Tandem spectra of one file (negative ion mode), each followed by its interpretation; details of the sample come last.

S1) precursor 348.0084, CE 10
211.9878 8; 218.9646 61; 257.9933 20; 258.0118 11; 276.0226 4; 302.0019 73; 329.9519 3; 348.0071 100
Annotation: Mass differences fit CH2O2 to 302.0019, C5H7NO3 to 218.9646.

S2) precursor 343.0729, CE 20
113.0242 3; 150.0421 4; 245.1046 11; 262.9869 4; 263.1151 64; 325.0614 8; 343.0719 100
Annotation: Mass differences fit H2O to 325.0614, SO3 to 263.1151. By mass alone: 113.0242 C5H5O3-. Formula candidates: C12H15N4O6S- (82% of fragment height).

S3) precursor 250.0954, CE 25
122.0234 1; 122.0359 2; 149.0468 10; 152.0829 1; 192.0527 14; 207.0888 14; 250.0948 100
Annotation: C10H12N5O3-; most likely C10H13N5O3 as [M-H]-. No structure assigned.
Possible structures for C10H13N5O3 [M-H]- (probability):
0.10 CCC(O)c1nc2c(=O)[nH]c(N)nc2n(C)c1=O
0.90 something else
Peak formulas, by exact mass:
122.0359 C5H4N3O-
149.0468 C6H5N4O-
152.0829 C7H10N3O- (loss of C3H2N2O2)
192.0527 C7H6N5O2- (loss of C3H6O)
207.0888 C9H11N4O2- (loss of HNCO)
250.0948 C10H12N5O3- (precursor)

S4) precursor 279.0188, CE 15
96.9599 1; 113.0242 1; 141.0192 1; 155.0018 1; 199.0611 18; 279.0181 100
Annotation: Mass differences fit SO3 to 199.0611. Formula candidates: C9H11O8S- (100% of fragment height). If right, neutral C9H12O8S, [M-H]-. If C9H11O8S-: main product ions: 199.0611 C9H11O5-, 155.0018 C3H7O5S-, 141.0192 C6H5O4-, 113.0242 C5H5O3-, 96.9599 HO4S-.

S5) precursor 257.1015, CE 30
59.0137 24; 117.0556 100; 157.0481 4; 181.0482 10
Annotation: By mass alone: 117.0556 C5H9O3-, 59.0137 C2H3O2-.

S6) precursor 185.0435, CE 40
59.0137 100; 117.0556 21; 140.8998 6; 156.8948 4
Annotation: By mass alone: 117.0556 C5H9O3-, 59.0137 C2H3O2-.

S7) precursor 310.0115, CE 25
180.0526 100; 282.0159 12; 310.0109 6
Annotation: Mass differences fit CO to 282.0159.

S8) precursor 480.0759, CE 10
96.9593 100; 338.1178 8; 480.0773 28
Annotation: Likely inorganic or metal-containing ion. This scan alone may not settle the call.

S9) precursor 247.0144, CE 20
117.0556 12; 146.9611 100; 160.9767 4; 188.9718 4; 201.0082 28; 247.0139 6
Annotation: Mass differences fit CH2O2 to 201.0082. Formula candidates: C5H13O7P2- (80% of fragment height); C8H8ClN2O5- (77% of fragment height); C5H11O9S- (80% of fragment height). If C5H13O7P2-: fragments: 201.0082 C4H11O5P2-, 188.9718 C2H7O6P2-, 160.9767 CH7O5P2-, 146.9611 H5O5P2-, 117.0556 C5H9O3-.

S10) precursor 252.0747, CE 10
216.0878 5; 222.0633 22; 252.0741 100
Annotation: Best ion formula, uncertain: C9H10N5O4-.
Peak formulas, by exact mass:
222.0633 C8H8N5O3- (loss of CH2O)
252.0741 C9H10N5O4- (precursor)

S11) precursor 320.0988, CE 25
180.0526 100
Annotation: Formula candidates: C12H18NO9- (92% of fragment height). If right, neutral C12H19NO9, [M-H]-.

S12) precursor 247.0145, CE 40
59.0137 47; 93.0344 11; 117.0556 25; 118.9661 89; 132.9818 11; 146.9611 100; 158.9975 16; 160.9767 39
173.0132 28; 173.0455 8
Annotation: Mass differences fit C2H2O3 to 173.0132. By mass alone: 59.0137 C2H3O2-.

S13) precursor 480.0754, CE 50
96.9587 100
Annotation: Likely inorganic or metal-containing ion. This scan alone may not settle the call.

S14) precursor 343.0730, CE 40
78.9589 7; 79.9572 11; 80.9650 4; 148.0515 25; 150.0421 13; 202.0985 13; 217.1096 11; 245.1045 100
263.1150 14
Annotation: Mass differences fit SO3 to 263.1150. Formula candidates: C12H15N4O6S- (86% of fragment height).

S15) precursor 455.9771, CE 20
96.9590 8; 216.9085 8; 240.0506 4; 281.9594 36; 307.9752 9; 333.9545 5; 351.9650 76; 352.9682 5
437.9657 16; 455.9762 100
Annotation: Likely inorganic or metal-containing ion.

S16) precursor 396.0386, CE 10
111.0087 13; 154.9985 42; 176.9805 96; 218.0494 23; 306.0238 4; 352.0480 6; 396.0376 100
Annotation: By mass alone: 111.0087 C5H3O3-.

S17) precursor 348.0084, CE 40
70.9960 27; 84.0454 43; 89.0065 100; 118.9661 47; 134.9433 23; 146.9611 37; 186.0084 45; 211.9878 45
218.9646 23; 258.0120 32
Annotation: Mass differences fit C5H7NO3 to 218.9646. By mass alone: 84.0454 C4H6NO-.

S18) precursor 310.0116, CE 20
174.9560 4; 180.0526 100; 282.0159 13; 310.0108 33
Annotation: Mass differences fit CO to 282.0159.

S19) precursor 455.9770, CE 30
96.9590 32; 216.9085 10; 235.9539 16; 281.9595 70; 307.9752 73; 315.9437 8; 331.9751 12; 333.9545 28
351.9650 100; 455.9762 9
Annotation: Likely inorganic or metal-containing ion.

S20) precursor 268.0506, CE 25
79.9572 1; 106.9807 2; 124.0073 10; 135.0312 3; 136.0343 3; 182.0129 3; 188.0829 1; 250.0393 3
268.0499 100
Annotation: Best ion formula, uncertain: C8H14NO7S-.
Peak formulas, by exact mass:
106.9807 C2H3O3S-
124.0073 C2H6NO3S-
182.0129 C4H8NO5S- (loss of C4H6O2)
250.0393 C8H12NO6S- (loss of H2O)
268.0499 C8H14NO7S- (precursor)

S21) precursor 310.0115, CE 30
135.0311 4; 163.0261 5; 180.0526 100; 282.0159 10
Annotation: Unknown.

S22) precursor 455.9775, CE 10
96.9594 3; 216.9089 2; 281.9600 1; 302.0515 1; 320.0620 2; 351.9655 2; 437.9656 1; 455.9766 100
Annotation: Likely inorganic or metal-containing ion. This scan alone may not settle the call.

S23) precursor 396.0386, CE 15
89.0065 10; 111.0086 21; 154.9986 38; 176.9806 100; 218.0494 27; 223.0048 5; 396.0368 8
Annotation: By mass alone: 111.0086 C5H3O3-.

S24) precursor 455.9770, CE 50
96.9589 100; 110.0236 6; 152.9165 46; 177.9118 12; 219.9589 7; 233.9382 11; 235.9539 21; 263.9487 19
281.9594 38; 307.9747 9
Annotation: Likely inorganic or metal-containing ion. This scan alone may not settle the call.

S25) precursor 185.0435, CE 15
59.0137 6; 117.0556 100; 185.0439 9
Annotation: By mass alone: 117.0556 C5H9O3-, 59.0137 C2H3O2-.

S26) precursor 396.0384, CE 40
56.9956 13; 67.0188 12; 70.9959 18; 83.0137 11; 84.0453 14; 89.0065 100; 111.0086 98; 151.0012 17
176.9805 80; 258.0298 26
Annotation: By mass alone: 111.0086 C5H3O3-, 84.0453 C4H6NO-, 83.0137 C4H3O2-.

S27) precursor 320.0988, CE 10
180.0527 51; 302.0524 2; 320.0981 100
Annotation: Formula candidates: C12H18NO9- (73% of fragment height). If right, neutral C12H19NO9, [M-H]-.

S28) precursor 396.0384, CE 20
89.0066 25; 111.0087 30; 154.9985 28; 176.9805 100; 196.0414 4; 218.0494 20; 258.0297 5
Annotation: By mass alone: 111.0087 C5H3O3-.

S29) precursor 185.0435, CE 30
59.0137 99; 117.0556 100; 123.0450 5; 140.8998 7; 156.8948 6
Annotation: By mass alone: 117.0556 C5H9O3-, 59.0137 C2H3O2-.

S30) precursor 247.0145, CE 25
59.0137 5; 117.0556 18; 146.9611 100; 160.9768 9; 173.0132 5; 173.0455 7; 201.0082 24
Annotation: Mass differences fit CH2O2 to 201.0082. Formula candidates: C5H13O7P2- (80% of fragment height). If C5H13O7P2-: peaks explained: 201.0082 C4H11O5P2-, 173.0132 C3H11O4P2-, 160.9768 CH7O5P2-, 146.9611 H5O5P2-, 117.0556 C5H9O3-, 59.0137 C2H3O2-.

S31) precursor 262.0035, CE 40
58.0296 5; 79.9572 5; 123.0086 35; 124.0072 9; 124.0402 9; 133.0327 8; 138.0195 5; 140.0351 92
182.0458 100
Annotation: Best ion formula, uncertain: C8H8NO7S-.
Peak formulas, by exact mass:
58.0296 C2H4NO-
124.0402 C6H6NO2-
138.0195 C6H4NO3-
140.0351 C6H6NO3-
182.0458 C8H8NO4- (loss of SO3)

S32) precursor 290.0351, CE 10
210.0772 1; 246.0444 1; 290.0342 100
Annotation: C10H12NO7S-; most likely C10H13NO7S as [M-H]-. No structure assigned. This scan alone may not settle the call.
Possible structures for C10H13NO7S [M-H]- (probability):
0.12 2-amino-3-(3-methoxy-4-sulfooxyphenyl)propanoic acid, COc1cc(CC(N)C(=O)O)ccc1OS(=O)(=O)O
0.09 a-Methyldopa mono-O-sulfate, CC(N)(Cc1ccc(O)c(OS(=O)(=O)O)c1)C(=O)O
0.03 COc1ccc(CC(N)C(=O)O)cc1OS(=O)(=O)O (in silico)
0.76 something else
Peak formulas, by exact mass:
210.0772 C10H12NO4- (loss of SO3)
246.0444 C9H12NO5S- (loss of CO2)
290.0342 C10H12NO7S- (precursor)

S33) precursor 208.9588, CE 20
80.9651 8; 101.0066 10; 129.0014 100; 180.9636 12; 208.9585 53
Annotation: C5H5O5S2-; most likely C5H6O5S2 as [M-H]-. No structure assigned.
Peak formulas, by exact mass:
80.9651 HO3S-
101.0066 C4H5OS-
129.0014 C5H5O2S- (loss of SO3)
180.9636 C4H5O4S2- (loss of CO)
208.9585 C5H5O5S2- (precursor)

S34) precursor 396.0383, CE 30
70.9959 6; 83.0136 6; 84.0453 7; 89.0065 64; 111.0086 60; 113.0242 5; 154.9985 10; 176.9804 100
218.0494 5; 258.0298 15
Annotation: By mass alone: 111.0086 C5H3O3-, 84.0453 C4H6NO-, 83.0136 C4H3O2-.

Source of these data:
Species named by the depositors: Homo sapiens
Title: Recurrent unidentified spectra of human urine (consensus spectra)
